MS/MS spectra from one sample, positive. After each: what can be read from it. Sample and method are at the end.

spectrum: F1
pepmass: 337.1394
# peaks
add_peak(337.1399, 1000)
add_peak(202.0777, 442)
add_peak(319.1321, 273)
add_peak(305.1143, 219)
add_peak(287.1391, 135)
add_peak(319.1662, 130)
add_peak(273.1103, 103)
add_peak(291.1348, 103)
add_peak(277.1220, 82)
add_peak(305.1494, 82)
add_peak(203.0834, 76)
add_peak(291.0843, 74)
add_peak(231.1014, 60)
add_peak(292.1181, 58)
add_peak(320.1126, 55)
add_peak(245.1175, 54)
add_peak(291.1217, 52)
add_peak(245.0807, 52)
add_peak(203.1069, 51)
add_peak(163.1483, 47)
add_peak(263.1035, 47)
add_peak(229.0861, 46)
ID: Precursor loses NH3 to 320.1126, CH4O to 305.1143, CH3NO to 292.1181, CH2O2 to 291.1348. Assigned ions: 320.1126 C16H18NO6+, 292.1181 C15H18NO5+, 291.1348 C15H19N2O4+, 245.1175 C15H17O3+, 245.0807 C14H13O4+, 231.1014 C14H15O3+. Ion formula probably C16H21N2O6+. Retention 190 s.

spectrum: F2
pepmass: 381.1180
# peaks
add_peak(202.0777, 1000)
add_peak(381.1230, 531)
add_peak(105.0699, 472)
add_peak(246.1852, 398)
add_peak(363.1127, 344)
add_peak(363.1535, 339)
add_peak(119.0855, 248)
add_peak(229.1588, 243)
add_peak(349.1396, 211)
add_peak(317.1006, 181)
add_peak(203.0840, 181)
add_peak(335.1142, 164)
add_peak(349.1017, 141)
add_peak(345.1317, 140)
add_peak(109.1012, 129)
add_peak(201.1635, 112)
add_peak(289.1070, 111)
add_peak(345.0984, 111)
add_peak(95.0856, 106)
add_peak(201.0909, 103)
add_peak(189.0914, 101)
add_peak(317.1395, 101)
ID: Ion formula probably C18H21O9+. This ion alone may not settle the call. Retention 201 s.

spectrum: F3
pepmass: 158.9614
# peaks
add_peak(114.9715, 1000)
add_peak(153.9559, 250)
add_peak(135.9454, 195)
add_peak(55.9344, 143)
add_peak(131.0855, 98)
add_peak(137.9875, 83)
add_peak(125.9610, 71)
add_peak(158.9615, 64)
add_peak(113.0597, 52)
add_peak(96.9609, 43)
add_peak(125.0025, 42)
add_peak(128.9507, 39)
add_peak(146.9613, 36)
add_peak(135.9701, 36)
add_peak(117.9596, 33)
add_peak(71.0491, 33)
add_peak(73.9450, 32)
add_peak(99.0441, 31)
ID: Likely inorganic or metal-containing ion. Retention 190 s.

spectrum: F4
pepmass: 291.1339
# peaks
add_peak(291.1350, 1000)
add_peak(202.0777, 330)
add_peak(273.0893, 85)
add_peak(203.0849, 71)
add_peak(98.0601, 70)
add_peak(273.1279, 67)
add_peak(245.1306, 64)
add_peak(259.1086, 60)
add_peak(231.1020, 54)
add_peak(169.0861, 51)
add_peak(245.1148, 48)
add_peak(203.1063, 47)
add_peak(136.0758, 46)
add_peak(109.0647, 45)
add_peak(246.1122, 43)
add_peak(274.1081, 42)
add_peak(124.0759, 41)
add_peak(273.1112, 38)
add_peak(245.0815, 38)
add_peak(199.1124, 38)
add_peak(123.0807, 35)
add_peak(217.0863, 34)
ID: Precursor loses NH3 to 274.1081, CH4O to 259.1086, CH3NO to 246.1122. The ion is C15H19N2O4+. A better scan would help confirm this. Retention 199 s.

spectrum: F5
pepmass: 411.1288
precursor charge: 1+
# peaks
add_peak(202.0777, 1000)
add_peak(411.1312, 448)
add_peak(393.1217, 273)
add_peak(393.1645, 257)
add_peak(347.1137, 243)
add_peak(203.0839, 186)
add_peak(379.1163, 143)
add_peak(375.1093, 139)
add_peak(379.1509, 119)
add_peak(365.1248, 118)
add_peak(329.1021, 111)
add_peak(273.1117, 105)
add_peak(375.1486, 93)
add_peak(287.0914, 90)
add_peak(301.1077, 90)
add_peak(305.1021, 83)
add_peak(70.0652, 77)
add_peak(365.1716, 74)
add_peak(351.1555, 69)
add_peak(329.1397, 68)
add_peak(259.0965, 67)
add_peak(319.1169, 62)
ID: Precursor loses CH2O2 + H2O to 347.1137. Main product ions: 329.1021 C18H17O6+, 287.0914 C16H15O5+, 273.1117 C16H17O4+. Ion formula probably C19H23O10+. Retention 193 s.

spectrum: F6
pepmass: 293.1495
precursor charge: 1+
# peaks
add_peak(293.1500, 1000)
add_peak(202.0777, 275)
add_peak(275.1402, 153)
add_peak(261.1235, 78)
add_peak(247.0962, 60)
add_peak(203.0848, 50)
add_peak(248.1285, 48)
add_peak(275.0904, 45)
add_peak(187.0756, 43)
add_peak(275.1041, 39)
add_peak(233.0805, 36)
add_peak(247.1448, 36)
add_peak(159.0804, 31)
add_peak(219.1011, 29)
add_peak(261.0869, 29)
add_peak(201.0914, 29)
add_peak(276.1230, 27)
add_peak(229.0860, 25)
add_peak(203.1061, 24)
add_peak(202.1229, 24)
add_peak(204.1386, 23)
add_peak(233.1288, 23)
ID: Precursor loses CH4O to 261.1235, CH3NO to 248.1285, CH2O2 to 247.1448. The ion is C15H21N2O4+. A better scan would help confirm this. Retention 196 s.

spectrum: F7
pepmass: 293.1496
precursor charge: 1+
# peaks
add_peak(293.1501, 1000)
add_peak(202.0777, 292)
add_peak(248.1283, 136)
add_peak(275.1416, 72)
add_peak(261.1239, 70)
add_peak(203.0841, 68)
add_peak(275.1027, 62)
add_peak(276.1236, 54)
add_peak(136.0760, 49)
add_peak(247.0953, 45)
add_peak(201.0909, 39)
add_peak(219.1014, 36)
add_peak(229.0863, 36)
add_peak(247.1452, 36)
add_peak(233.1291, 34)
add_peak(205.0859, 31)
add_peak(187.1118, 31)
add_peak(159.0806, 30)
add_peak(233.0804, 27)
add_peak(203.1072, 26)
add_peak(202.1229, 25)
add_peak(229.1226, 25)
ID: Precursor loses NH3 to 276.1236, CH4O to 261.1239, CH3NO to 248.1283, CH2O2 to 247.1452. Main product ions: 276.1236 C15H18NO4+, 261.1239 C14H17N2O3+, 248.1283 C14H18NO3+. Ion formula probably C15H21N2O4+. Retention 202 s.

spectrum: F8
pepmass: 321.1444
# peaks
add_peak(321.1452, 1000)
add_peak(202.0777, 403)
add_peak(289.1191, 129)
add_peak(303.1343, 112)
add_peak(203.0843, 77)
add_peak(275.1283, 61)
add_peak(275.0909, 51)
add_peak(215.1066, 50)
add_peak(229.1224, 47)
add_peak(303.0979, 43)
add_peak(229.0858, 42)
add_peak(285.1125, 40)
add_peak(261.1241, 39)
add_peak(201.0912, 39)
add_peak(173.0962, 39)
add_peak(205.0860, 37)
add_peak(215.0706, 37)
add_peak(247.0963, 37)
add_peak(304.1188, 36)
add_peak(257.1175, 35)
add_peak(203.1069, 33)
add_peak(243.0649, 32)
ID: Precursor loses H2O to 303.1343, CH4O to 289.1191. Ion formula probably C16H21N2O5+. The call may need more than this one scan. Retention 193 s.

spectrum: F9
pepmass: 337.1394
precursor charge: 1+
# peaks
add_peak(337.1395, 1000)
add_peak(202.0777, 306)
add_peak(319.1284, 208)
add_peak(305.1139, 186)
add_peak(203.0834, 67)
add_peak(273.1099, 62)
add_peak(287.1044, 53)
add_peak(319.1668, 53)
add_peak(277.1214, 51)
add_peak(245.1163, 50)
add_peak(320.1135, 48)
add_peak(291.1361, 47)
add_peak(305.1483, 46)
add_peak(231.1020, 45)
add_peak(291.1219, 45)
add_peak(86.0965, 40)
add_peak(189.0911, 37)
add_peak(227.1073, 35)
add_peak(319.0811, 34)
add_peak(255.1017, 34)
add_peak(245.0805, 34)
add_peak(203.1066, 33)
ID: Precursor loses NH3 to 320.1135, H2O to 319.1284, CH4O to 305.1139. Main product ions: 320.1135 C16H18NO6+, 319.1284 C16H19N2O5+, 305.1139 C15H17N2O5+, 245.1163 C15H17O3+, 231.1020 C14H15O3+, 86.0965 C5H12N+. Ion formula probably C16H21N2O6+. Retention 197 s.

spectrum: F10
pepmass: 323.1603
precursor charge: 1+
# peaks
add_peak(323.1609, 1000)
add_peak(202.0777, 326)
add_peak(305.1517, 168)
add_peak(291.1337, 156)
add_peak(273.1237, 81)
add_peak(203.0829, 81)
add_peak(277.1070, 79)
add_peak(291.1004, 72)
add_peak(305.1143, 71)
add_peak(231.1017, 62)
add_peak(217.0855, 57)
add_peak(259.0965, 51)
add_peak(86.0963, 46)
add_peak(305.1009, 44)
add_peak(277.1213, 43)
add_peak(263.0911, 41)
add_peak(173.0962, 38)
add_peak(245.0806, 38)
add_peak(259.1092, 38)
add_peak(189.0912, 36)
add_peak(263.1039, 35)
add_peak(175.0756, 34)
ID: Precursor loses CH4O to 291.1337. Ion formula probably C16H23N2O5+. The call may need more than this one scan. Retention 202 s.

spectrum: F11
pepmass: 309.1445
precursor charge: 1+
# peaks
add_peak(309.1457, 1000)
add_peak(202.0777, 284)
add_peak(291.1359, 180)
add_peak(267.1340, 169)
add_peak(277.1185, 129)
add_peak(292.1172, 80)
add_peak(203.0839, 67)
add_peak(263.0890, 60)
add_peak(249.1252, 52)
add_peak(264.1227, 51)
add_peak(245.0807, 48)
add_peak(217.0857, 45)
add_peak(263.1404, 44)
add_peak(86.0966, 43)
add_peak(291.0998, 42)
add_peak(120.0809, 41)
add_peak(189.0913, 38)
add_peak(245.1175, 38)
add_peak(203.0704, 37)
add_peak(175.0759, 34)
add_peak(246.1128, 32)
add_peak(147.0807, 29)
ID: Precursor loses NH3 to 292.1172, CH4O to 277.1185, C2H2O to 267.1340, CH3NO to 264.1227. Ion C15H21N2O5+, likely [M+H]+ of C15H20N2O5; structure open. A better scan would help confirm this. Retention 192 s.

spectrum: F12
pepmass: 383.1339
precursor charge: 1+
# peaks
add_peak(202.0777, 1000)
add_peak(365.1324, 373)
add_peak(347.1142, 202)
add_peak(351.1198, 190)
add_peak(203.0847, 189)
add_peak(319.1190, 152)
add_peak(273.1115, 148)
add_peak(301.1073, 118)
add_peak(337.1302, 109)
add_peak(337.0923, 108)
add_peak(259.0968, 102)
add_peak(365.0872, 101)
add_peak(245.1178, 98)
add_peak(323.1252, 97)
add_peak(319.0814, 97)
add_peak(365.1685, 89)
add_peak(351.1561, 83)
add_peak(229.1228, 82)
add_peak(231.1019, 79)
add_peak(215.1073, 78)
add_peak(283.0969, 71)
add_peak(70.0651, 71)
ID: Precursor loses C2H6O to 337.0923. Ion formula probably C18H23O9+. This ion alone may not settle the call. Retention 188 s.

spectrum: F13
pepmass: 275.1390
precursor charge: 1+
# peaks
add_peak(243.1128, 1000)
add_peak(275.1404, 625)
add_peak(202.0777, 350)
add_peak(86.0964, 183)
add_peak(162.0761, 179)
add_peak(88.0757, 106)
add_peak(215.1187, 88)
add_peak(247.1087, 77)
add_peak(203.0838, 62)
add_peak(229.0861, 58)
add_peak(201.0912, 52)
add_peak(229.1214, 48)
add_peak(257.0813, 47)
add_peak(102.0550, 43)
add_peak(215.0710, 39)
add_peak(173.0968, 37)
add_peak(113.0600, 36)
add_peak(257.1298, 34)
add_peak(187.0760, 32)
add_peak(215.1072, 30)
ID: Precursor loses CH4O to 243.1128. Main product ions: 243.1128 C14H15N2O2+, 86.0964 C5H12N+. Ion C15H19N2O3+, likely [M+H]+ of C15H18N2O3; structure open. Retention 189 s.
Chance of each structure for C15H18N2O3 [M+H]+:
Gallaecimonamide C, COC12CCCN1C(=O)C(Cc1ccccc1)NC2=O, p=30%
none of these, p=70%

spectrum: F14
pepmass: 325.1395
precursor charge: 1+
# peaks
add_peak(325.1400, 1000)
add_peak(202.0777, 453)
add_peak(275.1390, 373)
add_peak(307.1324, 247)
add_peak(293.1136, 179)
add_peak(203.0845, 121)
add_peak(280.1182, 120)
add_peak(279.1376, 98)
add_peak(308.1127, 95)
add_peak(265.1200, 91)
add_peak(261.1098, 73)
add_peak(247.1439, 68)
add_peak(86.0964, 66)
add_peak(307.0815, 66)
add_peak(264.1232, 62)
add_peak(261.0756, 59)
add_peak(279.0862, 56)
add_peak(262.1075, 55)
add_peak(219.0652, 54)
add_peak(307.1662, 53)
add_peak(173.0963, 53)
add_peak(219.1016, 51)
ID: Precursor loses NH3 to 308.1127, CH4O to 293.1136, CH3NO to 280.1182. The ion is C15H21N2O6+. A better scan would help confirm this. Retention 188 s.

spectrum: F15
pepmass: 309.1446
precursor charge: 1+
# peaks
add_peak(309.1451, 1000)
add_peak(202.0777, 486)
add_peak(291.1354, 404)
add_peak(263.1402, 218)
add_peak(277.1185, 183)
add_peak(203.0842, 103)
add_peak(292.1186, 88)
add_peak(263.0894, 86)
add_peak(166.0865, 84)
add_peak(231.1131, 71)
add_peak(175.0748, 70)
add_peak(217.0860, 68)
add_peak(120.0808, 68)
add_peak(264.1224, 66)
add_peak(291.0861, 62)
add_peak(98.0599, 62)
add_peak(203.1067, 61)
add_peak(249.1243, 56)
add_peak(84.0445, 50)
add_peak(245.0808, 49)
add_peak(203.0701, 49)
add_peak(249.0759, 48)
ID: Precursor loses NH3 to 292.1186, CH4O to 277.1185, CH3NO to 264.1224, CH2O2 to 263.1402. Ion formula probably C15H21N2O5+. This ion alone may not settle the call. Retention 199 s.

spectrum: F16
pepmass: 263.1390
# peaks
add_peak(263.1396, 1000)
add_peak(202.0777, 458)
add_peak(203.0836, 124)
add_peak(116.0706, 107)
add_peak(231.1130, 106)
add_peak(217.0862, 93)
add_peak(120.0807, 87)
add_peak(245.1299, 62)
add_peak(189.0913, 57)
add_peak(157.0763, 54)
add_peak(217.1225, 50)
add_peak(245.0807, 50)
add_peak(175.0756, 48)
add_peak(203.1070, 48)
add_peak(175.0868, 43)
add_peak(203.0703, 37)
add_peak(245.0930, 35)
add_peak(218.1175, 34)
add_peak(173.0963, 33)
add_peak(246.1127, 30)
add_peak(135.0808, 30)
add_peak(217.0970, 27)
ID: Precursor loses CH4O to 231.1130. Fragments: 231.1130 C13H15N2O2+, 217.0862 C13H13O3+, 189.0913 C12H13O2+, 157.0763 C10H9N2+, 120.0807 C8H10N+, 116.0706 C5H10NO2+. Ion formula probably C14H19N2O3+. Retention 192 s.

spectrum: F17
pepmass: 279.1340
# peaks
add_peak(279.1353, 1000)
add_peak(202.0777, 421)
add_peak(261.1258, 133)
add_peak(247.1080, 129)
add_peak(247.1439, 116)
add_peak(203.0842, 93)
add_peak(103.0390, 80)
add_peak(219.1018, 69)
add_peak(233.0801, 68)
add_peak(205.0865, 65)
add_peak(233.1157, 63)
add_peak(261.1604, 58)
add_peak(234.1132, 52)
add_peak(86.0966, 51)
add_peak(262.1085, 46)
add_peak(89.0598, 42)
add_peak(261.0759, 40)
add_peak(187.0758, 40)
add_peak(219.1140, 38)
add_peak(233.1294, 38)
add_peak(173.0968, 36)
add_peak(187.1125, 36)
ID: Precursor loses NH3 to 262.1085, CH4O to 247.1080, CH3NO to 234.1132. Ion formula probably C14H19N2O4+. A better scan would help confirm this. Retention 195 s.

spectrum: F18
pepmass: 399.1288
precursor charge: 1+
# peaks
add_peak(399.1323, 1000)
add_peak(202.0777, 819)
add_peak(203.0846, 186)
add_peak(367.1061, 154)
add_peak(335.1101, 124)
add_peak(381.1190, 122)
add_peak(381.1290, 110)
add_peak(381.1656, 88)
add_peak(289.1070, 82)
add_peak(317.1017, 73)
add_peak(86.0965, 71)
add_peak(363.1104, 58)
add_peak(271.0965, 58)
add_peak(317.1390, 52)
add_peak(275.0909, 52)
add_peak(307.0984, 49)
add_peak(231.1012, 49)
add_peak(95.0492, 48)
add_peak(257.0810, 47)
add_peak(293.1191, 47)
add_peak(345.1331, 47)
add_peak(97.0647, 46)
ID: Precursor loses H2O to 381.1190. By mass alone: 97.0647 C6H9O+, 95.0492 C6H7O+, 86.0965 C5H12N+. Formula: undetermined. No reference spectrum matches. Retention 193 s.

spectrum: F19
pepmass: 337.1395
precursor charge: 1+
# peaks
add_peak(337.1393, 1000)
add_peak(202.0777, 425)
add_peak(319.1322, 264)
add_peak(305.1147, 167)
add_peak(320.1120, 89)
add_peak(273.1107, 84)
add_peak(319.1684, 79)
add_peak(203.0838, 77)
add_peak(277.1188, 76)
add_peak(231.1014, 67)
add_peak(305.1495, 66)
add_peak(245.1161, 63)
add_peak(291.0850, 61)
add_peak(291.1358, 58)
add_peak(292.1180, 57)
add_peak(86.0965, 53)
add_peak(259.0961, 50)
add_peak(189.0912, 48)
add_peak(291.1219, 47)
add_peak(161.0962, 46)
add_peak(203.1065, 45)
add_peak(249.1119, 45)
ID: Precursor loses NH3 to 320.1120, CH3NO to 292.1180, C2H4O2 to 277.1188. Fragment formulas: 320.1120 C16H18NO6+, 277.1188 C14H17N2O4+, 231.1014 C14H15O3+. Ion formula probably C16H21N2O6+. Retention 203 s.

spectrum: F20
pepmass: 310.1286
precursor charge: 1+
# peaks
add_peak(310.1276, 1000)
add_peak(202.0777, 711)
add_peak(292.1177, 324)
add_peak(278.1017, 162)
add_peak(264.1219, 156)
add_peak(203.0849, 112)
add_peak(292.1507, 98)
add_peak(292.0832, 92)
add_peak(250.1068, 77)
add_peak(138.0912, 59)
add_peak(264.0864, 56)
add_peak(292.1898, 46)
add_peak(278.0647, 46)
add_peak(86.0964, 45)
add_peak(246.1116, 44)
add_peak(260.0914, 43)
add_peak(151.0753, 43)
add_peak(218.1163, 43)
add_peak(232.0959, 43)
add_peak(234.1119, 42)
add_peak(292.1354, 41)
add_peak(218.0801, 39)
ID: Precursor loses H2O to 292.1177, CH4O to 278.1017, CH2O2 to 264.1219, C2H4O2 to 250.1068. Fragments: 292.1177 C15H18NO5+, 278.1017 C14H16NO5+. Ion C15H20NO6+, likely [M+H]+ of C15H19NO6; structure open. Retention 204 s.

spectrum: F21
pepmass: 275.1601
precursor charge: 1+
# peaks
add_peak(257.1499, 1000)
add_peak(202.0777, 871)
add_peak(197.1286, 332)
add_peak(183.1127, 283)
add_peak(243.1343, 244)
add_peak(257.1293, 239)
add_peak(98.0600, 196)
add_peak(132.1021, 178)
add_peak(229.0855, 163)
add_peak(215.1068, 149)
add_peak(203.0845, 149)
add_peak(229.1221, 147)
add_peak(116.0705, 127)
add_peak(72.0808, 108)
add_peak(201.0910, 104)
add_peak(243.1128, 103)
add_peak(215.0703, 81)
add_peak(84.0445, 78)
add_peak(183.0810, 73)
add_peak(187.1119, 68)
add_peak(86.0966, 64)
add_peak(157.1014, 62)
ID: Precursor loses H2O to 257.1499, CH4O to 243.1343, C8H13NO5 to 72.0808. Fragments: 257.1499 C12H21N2O4+, 243.1343 C11H19N2O4+, 197.1286 C10H17N2O2+, 183.1127 C9H15N2O2+. Ion formula probably C12H23N2O5+. Retention 201 s.

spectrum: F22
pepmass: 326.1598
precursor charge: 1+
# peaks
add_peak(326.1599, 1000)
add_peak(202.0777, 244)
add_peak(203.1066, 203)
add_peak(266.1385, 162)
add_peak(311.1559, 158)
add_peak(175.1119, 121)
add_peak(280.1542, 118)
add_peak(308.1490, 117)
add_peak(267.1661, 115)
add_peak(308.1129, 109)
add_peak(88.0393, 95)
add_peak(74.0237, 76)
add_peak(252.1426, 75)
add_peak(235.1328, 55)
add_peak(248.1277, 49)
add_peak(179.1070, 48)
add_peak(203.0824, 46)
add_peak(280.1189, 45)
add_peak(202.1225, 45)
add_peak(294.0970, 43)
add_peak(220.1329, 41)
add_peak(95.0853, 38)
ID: Precursor loses H2O to 308.1490, CH2O2 to 280.1542, C2H6O to 280.1189, C2H4O2 to 266.1385. Ion C16H24NO6+, likely [M+H]+ of C16H23NO6; structure open. Retention 195 s.

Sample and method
Listed for the study as a whole: Synechococcus, environmental samples
MS platform: Orbitrap Exploris 480
Study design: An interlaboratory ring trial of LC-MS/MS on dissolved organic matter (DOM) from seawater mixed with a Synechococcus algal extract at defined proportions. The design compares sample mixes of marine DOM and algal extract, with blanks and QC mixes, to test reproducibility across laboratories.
Material: marine DOM extract only
Method: Pos mode, MS2, Orbitrap Exploris 480, C18
Data set: DOM Interlab Ring Trial LCMS - Lab 26
Tags: LCMS, DOM, Algal, Interlab
MassIVE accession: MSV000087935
